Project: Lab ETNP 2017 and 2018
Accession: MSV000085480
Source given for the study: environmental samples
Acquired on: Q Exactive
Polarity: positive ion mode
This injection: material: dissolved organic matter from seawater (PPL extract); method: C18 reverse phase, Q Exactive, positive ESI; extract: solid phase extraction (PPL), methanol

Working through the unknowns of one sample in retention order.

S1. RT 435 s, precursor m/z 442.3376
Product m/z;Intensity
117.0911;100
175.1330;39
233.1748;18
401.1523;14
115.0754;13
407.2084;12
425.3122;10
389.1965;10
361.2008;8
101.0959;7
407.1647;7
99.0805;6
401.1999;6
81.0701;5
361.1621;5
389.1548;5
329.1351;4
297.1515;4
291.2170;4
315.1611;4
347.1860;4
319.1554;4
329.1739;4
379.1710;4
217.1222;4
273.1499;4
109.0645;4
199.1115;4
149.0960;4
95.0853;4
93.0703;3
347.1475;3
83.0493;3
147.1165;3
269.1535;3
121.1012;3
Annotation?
[M+NH4]+ of C21H44O8; best candidate, uncertain: PPG (7), CC(O)COC(C)COC(C)COC(C)COC(C)COC(C)COC(C)CO. Class: Organooxygen compounds. Estimated probability 0.69.
Ranked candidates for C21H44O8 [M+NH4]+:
PPG (7), CC(O)COC(C)COC(C)COC(C)COC(C)COC(C)COC(C)CO (69%)
CC(O)COCC(C)OCC(C)OCC(C)OCC(C)OCC(C)OCC(C)O (4%)
other (27%)
Peak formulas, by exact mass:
425.3122 C21H45O8+ (loss of NH3)
233.1748 C12H25O4+
175.1330 C9H19O3+
117.0911 C6H13O2+
115.0754 C6H11O2+
101.0959 C6H13O+
99.0805 C6H11O+
81.0701 C6H9+

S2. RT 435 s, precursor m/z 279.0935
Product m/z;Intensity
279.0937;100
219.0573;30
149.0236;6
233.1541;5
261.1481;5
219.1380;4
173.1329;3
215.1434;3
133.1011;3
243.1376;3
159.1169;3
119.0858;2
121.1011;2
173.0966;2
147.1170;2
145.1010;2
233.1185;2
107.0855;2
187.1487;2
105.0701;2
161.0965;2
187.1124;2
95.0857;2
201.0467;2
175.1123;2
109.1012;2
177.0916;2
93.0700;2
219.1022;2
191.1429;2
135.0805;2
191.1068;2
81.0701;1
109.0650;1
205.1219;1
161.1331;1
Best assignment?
The ion is C18H16OP+.

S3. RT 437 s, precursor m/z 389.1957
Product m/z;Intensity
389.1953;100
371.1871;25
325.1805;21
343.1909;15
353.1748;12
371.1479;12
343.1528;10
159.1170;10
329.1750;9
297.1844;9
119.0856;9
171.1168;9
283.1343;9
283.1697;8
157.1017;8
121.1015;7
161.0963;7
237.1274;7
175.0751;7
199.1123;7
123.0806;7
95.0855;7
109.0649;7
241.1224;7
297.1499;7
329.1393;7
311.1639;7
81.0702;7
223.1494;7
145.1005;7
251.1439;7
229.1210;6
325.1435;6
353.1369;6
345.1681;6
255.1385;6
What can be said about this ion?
C22H29O6+; most likely C22H28O6 as [M+H]+. No structure assigned. Estimated probability 0.85.
Ranked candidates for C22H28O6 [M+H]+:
Quassin, COC1=CC(C)C2CC3OC(=O)CC4C(C)=C(OC)C(=O)C(C2(C)C1=O)C34C (16%)
CC(C)C12OC1CC1(O)C3(C)CCC4=C(COC4=O)C3CC3OC31C2CC=O (12%)
COC1=CC(C)C2CC3OC(=O)C=C4C(C)C5OCOC5C(C43C)C2(C)C1=O (7%)
CC(C)C12OC1C1OC13C1C(CC4C5=C(CCC43C)C(=O)OC5)C1C(O)C2O (3%)
other (62%)
Peak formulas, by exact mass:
389.1953 precursor
353.1748 C22H25O4+ (loss of 2 H2O)
343.1909 C21H27O4+ (loss of CH2O2)
329.1750 C20H25O4+ (loss of C2H4O2)
329.1393 C19H21O5+ (loss of C3H8O)
325.1805 C21H25O3+ (loss of CH2O2 + H2O)
325.1435 C20H21O4+ (loss of C2H8O2)
311.1639 C20H23O3+ (loss of C2H6O3)
297.1844 C20H25O2+ (loss of C2H4O4)
297.1499 C19H21O3+ (loss of C3H8O3)
283.1697 C19H23O2+ (loss of C3H6O4)
255.1385 C17H19O2+ (loss of C5H10O4)
251.1439 C18H19O+ (loss of C4H10O5)
241.1224 C16H17O2+ (loss of C6H12O4)
237.1274 C17H17O+ (loss of C5H12O5)
223.1494 C17H19+ (loss of C5H10O6)
199.1123 C14H15O+ (loss of C8H14O5)
175.0751 C11H11O2+
171.1168 C13H15+
161.0963 C11H13O+
159.1170 C12H15+
157.1017 C12H13+
145.1005 C11H13+
123.0806 C8H11O+
121.1015 C9H13+
119.0856 C9H11+
109.0649 C7H9O+
95.0855 C7H11+
81.0702 C6H9+
